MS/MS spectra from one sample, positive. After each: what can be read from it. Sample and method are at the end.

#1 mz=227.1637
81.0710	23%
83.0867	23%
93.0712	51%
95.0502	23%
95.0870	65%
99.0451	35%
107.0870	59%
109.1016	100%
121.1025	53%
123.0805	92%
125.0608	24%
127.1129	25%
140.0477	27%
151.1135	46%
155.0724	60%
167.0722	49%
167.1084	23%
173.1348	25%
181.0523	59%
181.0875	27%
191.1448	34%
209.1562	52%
The ion is C13H23O3+. Retention time: 0.2 min.

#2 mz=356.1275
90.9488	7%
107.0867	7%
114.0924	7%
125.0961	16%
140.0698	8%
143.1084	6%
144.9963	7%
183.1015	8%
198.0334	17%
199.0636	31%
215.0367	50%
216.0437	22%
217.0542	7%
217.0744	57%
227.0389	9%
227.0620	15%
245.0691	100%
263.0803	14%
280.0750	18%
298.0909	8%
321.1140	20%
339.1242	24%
Reads as metal adduct ion. Retention time: 1.0 min.

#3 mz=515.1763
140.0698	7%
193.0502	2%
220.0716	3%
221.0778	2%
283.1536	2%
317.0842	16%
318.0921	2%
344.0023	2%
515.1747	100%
Tentative formulas, best first: C24H27N4O9+, score 0.16. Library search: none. Retention time: 1.4 min.

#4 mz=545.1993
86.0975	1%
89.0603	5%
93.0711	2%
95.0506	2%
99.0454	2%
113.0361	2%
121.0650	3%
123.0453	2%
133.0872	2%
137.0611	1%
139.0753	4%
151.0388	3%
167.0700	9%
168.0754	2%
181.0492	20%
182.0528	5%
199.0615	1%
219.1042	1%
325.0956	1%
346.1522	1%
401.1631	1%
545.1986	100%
C26H34NaO11+; most likely C26H34O11 as [M+Na]+. No structure assigned. Retention time: 2.4 min.
Peak assignments: 545.1986 precursor; 181.0492 C9H9O4+; 167.0700 C9H11O3+; 151.0388 C8H7O3+; 139.0753 C8H11O2+; 121.0650 C8H9O+; 89.0603 C4H9O2+

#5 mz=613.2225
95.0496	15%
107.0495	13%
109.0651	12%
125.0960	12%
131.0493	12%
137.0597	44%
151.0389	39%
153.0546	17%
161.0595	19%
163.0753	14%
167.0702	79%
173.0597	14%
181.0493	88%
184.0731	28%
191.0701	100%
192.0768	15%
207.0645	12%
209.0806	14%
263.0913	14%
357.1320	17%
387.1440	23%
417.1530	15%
Tentative formulas, best first: C27H37N2O14+, score 0.57; C39H33O7+, score 0.21. The first would be C27H33NO14 as [M+NH4]+. Under C27H37N2O14+: peaks explained: 417.1530 C22H25O8+, 387.1440 C21H23O7+, 357.1320 C20H21O6+, 263.0913 C14H15O5+, 209.0806 C11H13O4+, 207.0645 C11H11O4+, 191.0701 C11H11O3+, 181.0493 C9H9O4+, 173.0597 C11H9O2+, 167.0702 C9H11O3+, 163.0753 C10H11O2+, 161.0595 C10H9O2+, 153.0546 C8H9O3+, 151.0389 C8H7O3+, 137.0597 C8H9O2+, 131.0493 C9H7O+, 109.0651 C7H9O+, 107.0495 C7H7O+, 95.0496 C6H7O+. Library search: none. Retention time: 3.7 min.

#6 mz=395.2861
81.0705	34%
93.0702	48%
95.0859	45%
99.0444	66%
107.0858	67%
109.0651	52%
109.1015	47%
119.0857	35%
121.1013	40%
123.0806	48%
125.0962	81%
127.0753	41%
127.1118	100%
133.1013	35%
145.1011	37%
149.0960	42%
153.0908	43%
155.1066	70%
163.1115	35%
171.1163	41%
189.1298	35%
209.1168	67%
Fragments with one fitting formula: 171.1163 C13H15+, 163.1115 C11H15O+, 155.1066 C9H15O2+, 145.1011 C11H13+, 127.1118 C8H15O+, 127.0753 C7H11O2+, 119.0857 C9H11+, 109.1015 C8H13+, 109.0651 C7H9O+, 107.0858 C8H11+, 99.0444 C5H7O2+, 95.0859 C7H11+, 93.0702 C7H9+, 81.0705 C6H9+. No formula scored well. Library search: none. Retention time: 3.7 min.

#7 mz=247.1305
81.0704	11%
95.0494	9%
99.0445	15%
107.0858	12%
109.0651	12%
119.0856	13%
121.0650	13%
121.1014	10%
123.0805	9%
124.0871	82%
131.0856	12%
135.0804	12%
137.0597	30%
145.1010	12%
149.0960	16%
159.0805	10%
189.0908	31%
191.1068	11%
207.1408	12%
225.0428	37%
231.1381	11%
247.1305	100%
The ion is C13H20NaO3+. This ion alone may not settle the call. Retention time: 4.2 min.
Peak assignments: 247.1305 precursor; 191.1068 C12H15O2+ (loss of CH5NaO); 159.0805 C11H11O+ (loss of C2H9NaO2); 145.1010 C11H13+; 137.0597 C8H9O2+; 131.0856 C10H11+; 121.0650 C8H9O+; 119.0856 C9H11+; 109.0651 C7H9O+; 107.0858 C8H11+; 99.0445 C5H7O2+; 95.0494 C6H7O+; 81.0704 C6H9+

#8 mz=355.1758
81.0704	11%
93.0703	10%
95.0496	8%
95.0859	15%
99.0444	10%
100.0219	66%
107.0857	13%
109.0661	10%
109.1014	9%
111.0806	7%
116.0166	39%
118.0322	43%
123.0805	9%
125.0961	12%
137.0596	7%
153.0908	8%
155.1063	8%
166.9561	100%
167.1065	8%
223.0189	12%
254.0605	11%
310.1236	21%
Fragments with one fitting formula: 155.1063 C9H15O2+, 111.0806 C7H11O+, 109.1014 C8H13+, 107.0857 C8H11+, 99.0444 C5H7O2+, 95.0859 C7H11+, 95.0496 C6H7O+, 93.0703 C7H9+, 81.0704 C6H9+. No formula scored well. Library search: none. Retention time: 4.2 min.

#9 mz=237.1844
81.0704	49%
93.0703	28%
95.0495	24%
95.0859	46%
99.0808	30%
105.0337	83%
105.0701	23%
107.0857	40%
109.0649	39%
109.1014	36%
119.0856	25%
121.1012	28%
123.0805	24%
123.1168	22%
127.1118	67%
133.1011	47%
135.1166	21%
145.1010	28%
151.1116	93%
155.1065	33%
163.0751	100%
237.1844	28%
C15H25O2+; most likely C15H24O2 as [M+H]+. No structure assigned. Retention time: 4.5 min.
Peak assignments: 237.1844 precursor; 155.1065 C9H15O2+ (loss of C6H10); 151.1116 C10H15O+ (loss of C5H10O); 135.1166 C10H15+; 127.1118 C8H15O+; 123.1168 C9H15+; 119.0856 C9H11+; 109.1014 C8H13+; 109.0649 C7H9O+; 107.0857 C8H11+; 105.0701 C8H9+; 105.0337 C7H5O+; 99.0808 C6H11O+; 95.0859 C7H11+; 95.0495 C6H7O+; 93.0703 C7H9+; 81.0704 C6H9+

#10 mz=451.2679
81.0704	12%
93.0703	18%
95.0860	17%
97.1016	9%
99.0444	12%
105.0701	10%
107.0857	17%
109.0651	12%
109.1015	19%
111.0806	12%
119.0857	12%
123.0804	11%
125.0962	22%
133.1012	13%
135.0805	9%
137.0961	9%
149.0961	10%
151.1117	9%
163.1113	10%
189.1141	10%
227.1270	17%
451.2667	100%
Best ion formula, uncertain: C25H39O7+. This scan alone may not settle the call. Retention time: 4.6 min.
Peak assignments: 451.2667 precursor; 227.1270 C12H19O4+; 163.1113 C11H15O+; 151.1117 C10H15O+; 137.0961 C9H13O+; 119.0857 C9H11+; 111.0806 C7H11O+; 109.1015 C8H13+; 109.0651 C7H9O+; 107.0857 C8H11+; 105.0701 C8H9+; 99.0444 C5H7O2+; 97.1016 C7H13+; 95.0860 C7H11+; 93.0703 C7H9+; 81.0704 C6H9+

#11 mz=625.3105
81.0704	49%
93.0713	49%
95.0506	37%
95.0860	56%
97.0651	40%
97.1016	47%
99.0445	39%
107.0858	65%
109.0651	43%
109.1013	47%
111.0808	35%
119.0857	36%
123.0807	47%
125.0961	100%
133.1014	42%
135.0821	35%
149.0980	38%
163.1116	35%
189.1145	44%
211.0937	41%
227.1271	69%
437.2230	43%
Fragments with one fitting formula: 163.1116 C11H15O+, 119.0857 C9H11+, 111.0808 C7H11O+, 109.1013 C8H13+, 109.0651 C7H9O+, 107.0858 C8H11+, 99.0445 C5H7O2+, 97.1016 C7H13+, 97.0651 C6H9O+, 95.0860 C7H11+, 81.0704 C6H9+. No formula scored well. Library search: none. Retention time: 4.7 min.

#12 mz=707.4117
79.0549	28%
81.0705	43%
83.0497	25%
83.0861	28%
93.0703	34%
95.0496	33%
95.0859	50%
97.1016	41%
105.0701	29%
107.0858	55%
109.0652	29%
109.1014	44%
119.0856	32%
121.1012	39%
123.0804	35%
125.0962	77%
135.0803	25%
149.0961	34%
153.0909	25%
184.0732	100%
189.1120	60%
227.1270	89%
Fragments with one fitting formula: 119.0856 C9H11+, 109.1014 C8H13+, 109.0652 C7H9O+, 107.0858 C8H11+, 105.0701 C8H9+, 97.1016 C7H13+, 95.0859 C7H11+, 95.0496 C6H7O+, 93.0703 C7H9+, 83.0861 C6H11+, 83.0497 C5H7O+, 81.0705 C6H9+. Tentative formulas, best first: C40H60NaO9+, score 0.16. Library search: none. Retention time: 4.7 min.

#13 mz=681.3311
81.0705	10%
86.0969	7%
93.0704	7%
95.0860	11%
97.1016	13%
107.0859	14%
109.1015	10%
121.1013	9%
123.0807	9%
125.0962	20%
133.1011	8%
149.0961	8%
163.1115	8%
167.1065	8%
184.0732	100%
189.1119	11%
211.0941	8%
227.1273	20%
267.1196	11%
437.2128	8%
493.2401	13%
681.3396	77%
Fragments with one fitting formula: 163.1115 C11H15O+, 109.1015 C8H13+, 107.0859 C8H11+, 97.1016 C7H13+, 95.0860 C7H11+, 93.0704 C7H9+, 86.0969 C5H12N+, 81.0705 C6H9+. No formula scored well. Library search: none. Retention time: 4.9 min.

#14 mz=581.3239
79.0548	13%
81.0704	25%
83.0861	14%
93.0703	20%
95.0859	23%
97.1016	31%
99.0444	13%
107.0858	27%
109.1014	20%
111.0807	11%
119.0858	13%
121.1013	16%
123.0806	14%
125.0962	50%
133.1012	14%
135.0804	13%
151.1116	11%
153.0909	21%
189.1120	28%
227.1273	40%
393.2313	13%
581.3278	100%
Fragments with one fitting formula: 151.1116 C10H15O+, 119.0858 C9H11+, 111.0807 C7H11O+, 109.1014 C8H13+, 107.0858 C8H11+, 99.0444 C5H7O2+, 97.1016 C7H13+, 95.0859 C7H11+, 93.0703 C7H9+, 83.0861 C6H11+, 81.0704 C6H9+, 79.0548 C6H7+. Tentative formulas, best first: C38H45O5+, score 0.17. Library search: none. Retention time: 5.0 min.

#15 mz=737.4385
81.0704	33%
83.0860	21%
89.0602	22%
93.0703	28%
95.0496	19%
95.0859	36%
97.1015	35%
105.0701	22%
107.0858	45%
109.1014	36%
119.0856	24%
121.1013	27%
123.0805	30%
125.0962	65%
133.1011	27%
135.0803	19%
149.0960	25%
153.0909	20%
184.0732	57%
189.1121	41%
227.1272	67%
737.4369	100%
Tentative formulas, best first: C40H66O10P+, score 0.52. The first would be C40H65O10P as [M+H]+. Under C40H66O10P+: assigned ions: 227.1272 C12H19O4+, 189.1121 C9H17O4+, 119.0856 C9H11+, 109.1014 C8H13+, 107.0858 C8H11+, 105.0701 C8H9+, 97.1015 C7H13+, 95.0859 C7H11+, 95.0496 C6H7O+, 93.0703 C7H9+, 83.0860 C6H11+, 81.0704 C6H9+. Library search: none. Retention time: 5.2 min.

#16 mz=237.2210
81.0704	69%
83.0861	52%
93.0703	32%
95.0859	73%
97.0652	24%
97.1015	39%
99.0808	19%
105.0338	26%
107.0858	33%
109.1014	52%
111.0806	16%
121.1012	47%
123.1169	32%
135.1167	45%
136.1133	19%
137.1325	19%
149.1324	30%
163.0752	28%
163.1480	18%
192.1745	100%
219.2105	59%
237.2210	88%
The ion is C16H29O+. Retention time: 5.2 min.
Peak assignments: 237.2210 precursor; 219.2105 C16H27+ (loss of H2O); 163.1480 C12H19+ (loss of C4H10O); 149.1324 C11H17+ (loss of C5H12O); 137.1325 C10H17+; 135.1167 C10H15+; 123.1169 C9H15+; 111.0806 C7H11O+; 109.1014 C8H13+; 107.0858 C8H11+; 99.0808 C6H11O+; 97.1015 C7H13+; 97.0652 C6H9O+; 95.0859 C7H11+; 93.0703 C7H9+; 83.0861 C6H11+; 81.0704 C6H9+

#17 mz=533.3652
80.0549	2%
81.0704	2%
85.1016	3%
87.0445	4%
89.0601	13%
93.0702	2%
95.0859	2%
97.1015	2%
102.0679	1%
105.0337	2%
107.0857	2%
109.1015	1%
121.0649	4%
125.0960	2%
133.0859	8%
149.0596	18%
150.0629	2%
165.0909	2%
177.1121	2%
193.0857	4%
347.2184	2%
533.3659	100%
C26H54NaO9+; most likely C26H54O9 as [M+Na]+. No structure assigned. Likely class: Organooxygen compounds. This ion alone may not settle the call. Retention time: 5.2 min.
Peak assignments: 533.3659 precursor; 193.0857 C11H13O3+; 177.1121 C8H17O4+; 165.0909 C10H13O2+; 149.0596 C9H9O2+; 121.0649 C8H9O+; 109.1015 C8H13+; 107.0857 C8H11+; 105.0337 C7H5O+; 97.1015 C7H13+; 95.0859 C7H11+; 93.0702 C7H9+; 89.0601 C4H9O2+; 87.0445 C4H7O2+; 85.1016 C6H13+; 81.0704 C6H9+

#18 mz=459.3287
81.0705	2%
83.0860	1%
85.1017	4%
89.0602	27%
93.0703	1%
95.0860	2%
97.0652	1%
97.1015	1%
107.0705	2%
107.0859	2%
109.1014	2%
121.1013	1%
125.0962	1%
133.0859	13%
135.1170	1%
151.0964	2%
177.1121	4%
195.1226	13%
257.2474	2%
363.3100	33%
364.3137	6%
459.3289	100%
C23H48NaO7+; most likely C23H48O7 as [M+Na]+. No structure assigned. This ion alone may not settle the call. Retention time: 5.4 min.
Peak assignments: 459.3289 precursor; 363.3100 C20H43O5+ (loss of C3H5NaO2); 257.2474 C16H33O2+; 195.1226 C8H19O5+; 177.1121 C8H17O4+; 151.0964 C6H15O4+; 109.1014 C8H13+; 107.0859 C8H11+; 107.0705 C4H11O3+; 97.1015 C7H13+; 95.0860 C7H11+; 93.0703 C7H9+; 89.0602 C4H9O2+; 85.1017 C6H13+; 83.0860 C6H11+; 81.0705 C6H9+

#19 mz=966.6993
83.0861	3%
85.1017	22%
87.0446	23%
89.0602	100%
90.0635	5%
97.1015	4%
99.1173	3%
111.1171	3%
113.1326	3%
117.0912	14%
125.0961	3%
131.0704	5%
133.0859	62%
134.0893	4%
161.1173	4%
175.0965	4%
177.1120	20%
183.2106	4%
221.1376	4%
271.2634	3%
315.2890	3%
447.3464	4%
Fragments with one fitting formula: 131.0704 C6H11O3+, 117.0912 C6H13O2+, 89.0602 C4H9O2+, 87.0446 C4H7O2+, 85.1017 C6H13+. Often a marker: 89.0602 (polyethylene glycol unit); isomers are possible. No formula scored well. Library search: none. Retention time: 5.5 min.

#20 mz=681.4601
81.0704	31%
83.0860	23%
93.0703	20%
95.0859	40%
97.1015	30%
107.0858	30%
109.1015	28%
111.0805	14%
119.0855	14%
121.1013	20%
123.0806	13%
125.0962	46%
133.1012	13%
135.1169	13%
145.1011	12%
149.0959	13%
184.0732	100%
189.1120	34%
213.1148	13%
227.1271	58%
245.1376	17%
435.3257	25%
Fragments with one fitting formula: 145.1011 C11H13+, 135.1169 C10H15+, 119.0855 C9H11+, 111.0805 C7H11O+, 109.1015 C8H13+, 107.0858 C8H11+, 97.1015 C7H13+, 95.0859 C7H11+, 93.0703 C7H9+, 83.0860 C6H11+, 81.0704 C6H9+. Tentative formulas, best first: C37H66N2O7P+, score 0.14. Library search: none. Retention time: 5.6 min.

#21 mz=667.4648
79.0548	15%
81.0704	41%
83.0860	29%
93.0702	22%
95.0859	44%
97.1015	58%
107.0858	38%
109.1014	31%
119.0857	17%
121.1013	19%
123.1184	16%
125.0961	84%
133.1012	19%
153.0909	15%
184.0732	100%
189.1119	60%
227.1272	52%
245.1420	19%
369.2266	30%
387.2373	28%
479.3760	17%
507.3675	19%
Tentative formulas, best first: C33H68N2O9P+, score 0.56. The first would be C33H67N2O9P as [M+H]+. Under C33H68N2O9P+: main product ions: 507.3675 C30H51O6+, 227.1272 C12H19O4+, 189.1119 C9H17O4+, 184.0732 C5H15NO4P+, 119.0857 C9H11+, 109.1014 C8H13+, 107.0858 C8H11+, 97.1015 C7H13+, 95.0859 C7H11+, 93.0702 C7H9+, 83.0860 C6H11+, 81.0704 C6H9+, 79.0548 C6H7+. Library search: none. Retention time: 5.6 min.

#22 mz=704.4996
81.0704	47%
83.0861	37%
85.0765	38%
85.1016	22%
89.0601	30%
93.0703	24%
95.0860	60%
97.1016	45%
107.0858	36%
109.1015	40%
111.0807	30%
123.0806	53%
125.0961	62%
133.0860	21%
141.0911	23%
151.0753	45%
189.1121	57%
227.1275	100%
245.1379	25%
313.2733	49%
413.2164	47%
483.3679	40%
Fragments with one fitting formula: 141.0911 C8H13O2+, 111.0807 C7H11O+, 109.1015 C8H13+, 107.0858 C8H11+, 97.1016 C7H13+, 95.0860 C7H11+, 93.0703 C7H9+, 89.0601 C4H9O2+, 85.1016 C6H13+, 85.0765 C4H9N2+, 83.0861 C6H11+, 81.0704 C6H9+. Often a marker: 89.0601 (polyethylene glycol unit); isomers are possible. No formula scored well. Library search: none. Retention time: 5.8 min.

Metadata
Listed for the study as a whole: Homo sapiens, environmental samples
Acquired on: Orbitrap (Q-Exactive)
Study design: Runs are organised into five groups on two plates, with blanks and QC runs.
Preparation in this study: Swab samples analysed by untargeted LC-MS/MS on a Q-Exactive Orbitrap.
Run details: material: swab
MassIVE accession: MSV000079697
